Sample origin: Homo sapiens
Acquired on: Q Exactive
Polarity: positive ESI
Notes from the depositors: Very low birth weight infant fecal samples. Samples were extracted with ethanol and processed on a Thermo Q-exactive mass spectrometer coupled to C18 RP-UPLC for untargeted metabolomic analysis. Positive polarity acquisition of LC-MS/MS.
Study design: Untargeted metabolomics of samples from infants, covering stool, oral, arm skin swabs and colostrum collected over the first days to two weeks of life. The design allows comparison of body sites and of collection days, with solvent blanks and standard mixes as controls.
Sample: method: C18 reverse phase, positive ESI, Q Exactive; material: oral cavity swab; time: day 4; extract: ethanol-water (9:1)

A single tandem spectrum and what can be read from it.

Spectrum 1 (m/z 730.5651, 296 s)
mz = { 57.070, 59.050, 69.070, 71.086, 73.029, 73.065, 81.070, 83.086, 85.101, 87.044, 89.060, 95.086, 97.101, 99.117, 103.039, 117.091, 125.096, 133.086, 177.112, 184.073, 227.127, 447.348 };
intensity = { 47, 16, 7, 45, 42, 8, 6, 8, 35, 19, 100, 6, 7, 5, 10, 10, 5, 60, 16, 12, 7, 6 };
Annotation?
[M+NH4]+ of C37H76O12; a weak lead is CCCCCCCCCCCCCCCOCCOCCOCCOCCOCCOCCOCCOCCOCCOCCOCCO or something close to it. Class: Organooxygen compounds. This scan alone may not settle the call.
Annotated peaks: 57.070: C4H9+; 59.050: C3H7O+; 69.070: C5H9+; 71.086: C5H11+; 73.029: C3H5O2+; 73.065: C4H9O+; 81.070: C6H9+; 83.086: C6H11+; 85.101: C6H13+; 87.044: C4H7O2+; 89.060: C4H9O2+; 95.086: C7H11+; 97.101: C7H13+; 99.117: C7H15+; 103.039: C4H7O3+; 117.091: C6H13O2+; 125.096: C8H13O+; 133.086: C6H13O3+; 177.112: C8H17O4+; 184.073: C9H12O4+•; 227.127: C12H19O4+
Candidates for C37H76O12 [M+NH4]+, with the chance of each: 0.30 CCCCCCCCCCCCCCCOCCOCCOCCOCCOCCOCCOCCOCCOCCOCCOCCO; 0.70 not listed
